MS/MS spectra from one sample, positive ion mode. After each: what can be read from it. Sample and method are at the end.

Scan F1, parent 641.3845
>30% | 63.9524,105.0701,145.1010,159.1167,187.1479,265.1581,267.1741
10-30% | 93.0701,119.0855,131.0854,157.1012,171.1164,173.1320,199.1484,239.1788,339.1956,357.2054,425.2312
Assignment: Low-mass fragments fit 173.1320 C13H17+, 159.1167 C12H15+, 157.1012 C12H13+, 145.1010 C11H13+, 131.0854 C10H11+, 119.0855 C9H11+, 105.0701 C8H9+, 93.0701 C7H9+. Observed at 461 s.

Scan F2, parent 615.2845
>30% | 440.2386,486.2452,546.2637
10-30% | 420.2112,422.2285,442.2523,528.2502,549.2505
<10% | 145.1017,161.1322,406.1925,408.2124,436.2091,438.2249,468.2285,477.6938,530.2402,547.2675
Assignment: Low-mass fragments fit 161.1322 C12H17+, 145.1017 C11H13+. Observed at 273 s.

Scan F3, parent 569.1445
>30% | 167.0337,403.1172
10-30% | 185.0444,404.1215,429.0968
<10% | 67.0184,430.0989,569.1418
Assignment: Unassigned. Observed at 308 s.

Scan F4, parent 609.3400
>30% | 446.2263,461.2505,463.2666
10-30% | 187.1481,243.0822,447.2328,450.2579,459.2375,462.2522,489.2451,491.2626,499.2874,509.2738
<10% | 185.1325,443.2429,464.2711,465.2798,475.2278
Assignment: Unassigned. Observed at 312 s.

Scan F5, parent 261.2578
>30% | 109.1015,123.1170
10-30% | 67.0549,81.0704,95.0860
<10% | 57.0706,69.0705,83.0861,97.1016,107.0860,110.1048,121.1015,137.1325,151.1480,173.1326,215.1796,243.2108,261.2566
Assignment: Low-mass fragments fit 137.1325 C10H17+, 123.1170 C9H15+, 109.1015 C8H13+, 95.0860 C7H11+, 83.0861 C6H11+, 81.0704 C6H9+. Observed at 422 s.

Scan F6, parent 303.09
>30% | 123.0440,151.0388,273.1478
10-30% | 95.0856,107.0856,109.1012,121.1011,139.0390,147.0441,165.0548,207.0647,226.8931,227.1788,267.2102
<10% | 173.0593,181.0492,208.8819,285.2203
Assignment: Low-mass fragments fit 139.0390 C7H7O3+, 123.0440 C7H7O2+, 109.1012 C8H13+, 107.0856 C8H11+, 95.0856 C7H11+. Observed at 227 s.

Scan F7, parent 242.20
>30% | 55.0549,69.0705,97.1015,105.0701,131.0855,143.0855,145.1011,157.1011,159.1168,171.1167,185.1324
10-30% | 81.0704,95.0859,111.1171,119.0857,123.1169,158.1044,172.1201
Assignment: No confident match or formula. Observed at 330 s.

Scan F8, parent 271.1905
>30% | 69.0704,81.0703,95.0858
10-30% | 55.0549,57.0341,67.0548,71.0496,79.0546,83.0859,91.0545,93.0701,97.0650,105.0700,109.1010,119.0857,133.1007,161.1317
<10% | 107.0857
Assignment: Low-mass fragments fit 109.1010 C8H13+, 107.0857 C8H11+, 97.0650 C6H9O+, 95.0858 C7H11+, 93.0701 C7H9+, 83.0859 C6H11+, 81.0703 C6H9+, 79.0546 C6H7+, 71.0496 C4H7O+, 69.0704 C5H9+, 67.0548 C5H7+. Observed at 197 s.

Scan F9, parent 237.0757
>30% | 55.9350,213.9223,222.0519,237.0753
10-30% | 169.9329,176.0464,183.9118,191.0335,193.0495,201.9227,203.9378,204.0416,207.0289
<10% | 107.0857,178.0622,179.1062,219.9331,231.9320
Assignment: Low-mass fragments fit 107.0857 C8H11+. Observed at 237 s.

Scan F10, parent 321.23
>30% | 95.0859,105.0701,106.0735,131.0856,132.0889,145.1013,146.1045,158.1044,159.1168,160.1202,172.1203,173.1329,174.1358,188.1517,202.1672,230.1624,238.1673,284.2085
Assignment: Low-mass fragments fit 173.1329 C13H17+, 159.1168 C12H15+, 145.1013 C11H13+, 131.0856 C10H11+, 105.0701 C8H9+, 95.0859 C7H11+. Observed at 323 s.

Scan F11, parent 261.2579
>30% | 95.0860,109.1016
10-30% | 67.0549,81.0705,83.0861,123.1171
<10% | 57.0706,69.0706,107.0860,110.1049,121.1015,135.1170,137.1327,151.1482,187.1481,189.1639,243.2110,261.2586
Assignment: Low-mass fragments fit 137.1327 C10H17+, 123.1171 C9H15+, 109.1016 C8H13+, 95.0860 C7H11+. Observed at 471 s.

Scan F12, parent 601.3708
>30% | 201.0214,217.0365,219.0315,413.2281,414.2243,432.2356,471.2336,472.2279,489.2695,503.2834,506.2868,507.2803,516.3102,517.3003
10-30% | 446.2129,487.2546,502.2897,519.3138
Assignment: Not annotated. Observed at 422 s.

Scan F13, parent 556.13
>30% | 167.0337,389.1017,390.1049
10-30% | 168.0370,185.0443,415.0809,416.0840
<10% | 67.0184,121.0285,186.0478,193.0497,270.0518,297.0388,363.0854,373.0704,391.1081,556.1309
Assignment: Likely formula C31H22O10 ([M+H]+, ion C31H23O10+). The selected precursor is its M+1 isotope peak. Observed at 261 s.

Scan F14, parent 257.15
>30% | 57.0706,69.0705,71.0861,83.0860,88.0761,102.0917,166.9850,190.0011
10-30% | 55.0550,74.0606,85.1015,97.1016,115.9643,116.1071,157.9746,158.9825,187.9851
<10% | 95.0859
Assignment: Low-mass fragments fit 116.1071 C6H14NO+, 102.0917 C5H12NO+, 97.1016 C7H13+, 95.0859 C7H11+, 88.0761 C4H10NO+, 85.1015 C6H13+, 83.0860 C6H11+. Observed at 430 s.

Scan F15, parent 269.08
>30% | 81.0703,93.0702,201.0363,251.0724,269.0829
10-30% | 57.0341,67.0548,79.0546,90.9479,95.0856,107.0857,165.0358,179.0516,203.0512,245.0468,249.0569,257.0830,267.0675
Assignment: Low-mass fragments fit 107.0857 C8H11+, 95.0856 C7H11+, 93.0702 C7H9+, 81.0703 C6H9+, 79.0546 C6H7+. Observed at 214 s.

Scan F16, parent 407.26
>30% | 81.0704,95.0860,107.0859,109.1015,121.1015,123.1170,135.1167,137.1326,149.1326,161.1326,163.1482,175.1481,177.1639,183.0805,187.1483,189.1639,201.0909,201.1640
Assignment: Low-mass fragments fit 163.1482 C12H19+, 161.1326 C12H17+, 149.1326 C11H17+, 137.1326 C10H17+, 123.1170 C9H15+, 109.1015 C8H13+, 107.0859 C8H11+, 95.0860 C7H11+, 81.0704 C6H9+. Observed at 445 s.

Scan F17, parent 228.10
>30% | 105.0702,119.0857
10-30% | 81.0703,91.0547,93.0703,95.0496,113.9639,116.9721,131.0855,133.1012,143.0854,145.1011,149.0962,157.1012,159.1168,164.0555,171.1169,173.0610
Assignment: Low-mass fragments fit 159.1168 C12H15+, 157.1012 C12H13+, 149.0962 C10H13O+, 145.1011 C11H13+, 143.0854 C11H11+, 131.0855 C10H11+, 119.0857 C9H11+, 105.0702 C8H9+, 95.0496 C6H7O+, 93.0703 C7H9+, 91.0547 C7H7+, 81.0703 C6H9+. Commonly read as 91.0547 (benzyl or tropylium), though other structures fit. Observed at 323 s.

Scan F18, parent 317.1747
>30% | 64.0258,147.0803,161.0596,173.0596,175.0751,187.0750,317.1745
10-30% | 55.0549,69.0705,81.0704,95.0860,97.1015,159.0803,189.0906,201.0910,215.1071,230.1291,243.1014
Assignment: Low-mass fragments fit 97.1015 C7H13+, 95.0860 C7H11+, 81.0704 C6H9+. Observed at 463 s.

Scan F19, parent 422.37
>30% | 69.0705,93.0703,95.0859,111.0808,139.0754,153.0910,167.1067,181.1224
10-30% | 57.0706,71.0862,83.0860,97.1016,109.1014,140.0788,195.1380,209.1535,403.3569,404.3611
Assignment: Low-mass fragments fit 111.0808 C7H11O+, 109.1014 C8H13+, 97.1016 C7H13+, 95.0859 C7H11+, 93.0703 C7H9+, 83.0860 C6H11+. Observed at 458 s.

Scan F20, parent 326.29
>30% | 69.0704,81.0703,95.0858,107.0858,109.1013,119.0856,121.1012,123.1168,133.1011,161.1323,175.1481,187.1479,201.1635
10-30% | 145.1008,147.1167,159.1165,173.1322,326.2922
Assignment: Low-mass fragments fit 123.1168 C9H15+, 119.0856 C9H11+, 109.1013 C8H13+, 107.0858 C8H11+, 95.0858 C7H11+, 81.0703 C6H9+, 69.0704 C5H9+. Observed at 450 s.

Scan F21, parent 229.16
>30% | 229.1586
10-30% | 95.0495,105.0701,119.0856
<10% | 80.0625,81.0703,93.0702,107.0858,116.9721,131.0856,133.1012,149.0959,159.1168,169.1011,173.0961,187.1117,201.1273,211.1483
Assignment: Low-mass fragments fit 169.1011 C13H13+, 159.1168 C12H15+, 149.0959 C10H13O+, 131.0856 C10H11+, 119.0856 C9H11+, 107.0858 C8H11+, 105.0701 C8H9+, 95.0495 C6H7O+, 93.0702 C7H9+, 81.0703 C6H9+. Observed at 322 s.

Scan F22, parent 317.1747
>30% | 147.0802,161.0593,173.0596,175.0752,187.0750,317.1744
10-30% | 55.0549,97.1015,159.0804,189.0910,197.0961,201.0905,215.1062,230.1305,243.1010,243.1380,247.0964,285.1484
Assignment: Low-mass fragments fit 147.0802 C10H11O+, 97.1015 C7H13+. Observed at 373 s.

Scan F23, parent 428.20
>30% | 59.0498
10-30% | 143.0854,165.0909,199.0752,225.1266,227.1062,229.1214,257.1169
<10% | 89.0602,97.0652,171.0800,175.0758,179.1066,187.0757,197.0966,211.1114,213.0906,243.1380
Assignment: Ion formula probably C21H31O9+. The selected precursor is its M+1 isotope peak. Observed at 185 s.

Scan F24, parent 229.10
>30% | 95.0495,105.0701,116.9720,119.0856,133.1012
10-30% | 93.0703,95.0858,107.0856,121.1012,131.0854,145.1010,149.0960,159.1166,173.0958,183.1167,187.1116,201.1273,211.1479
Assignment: Low-mass fragments fit 149.0960 C10H13O+, 119.0856 C9H11+, 107.0856 C8H11+, 105.0701 C8H9+, 95.0858 C7H11+, 95.0495 C6H7O+, 93.0703 C7H9+. Observed at 322 s.

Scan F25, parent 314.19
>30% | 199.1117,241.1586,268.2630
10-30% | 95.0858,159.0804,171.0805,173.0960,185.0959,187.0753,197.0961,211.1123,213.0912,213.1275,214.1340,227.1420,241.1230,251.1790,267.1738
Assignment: Low-mass fragments fit 95.0858 C7H11+. Observed at 303 s.

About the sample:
Source: Euphorbiaceae
Acquired on: Q-Exactive Plus
Study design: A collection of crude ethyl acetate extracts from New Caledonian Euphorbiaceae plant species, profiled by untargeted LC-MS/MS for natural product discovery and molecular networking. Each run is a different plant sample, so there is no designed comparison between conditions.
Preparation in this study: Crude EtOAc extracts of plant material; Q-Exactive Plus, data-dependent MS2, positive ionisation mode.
Setting: New Caledonia
Material: plant crude extract
Method: Q-Exactive Plus, ddMS2, positive mode
Extract: ethyl acetate
Title: New Caledonian Euphorbiaceae part1
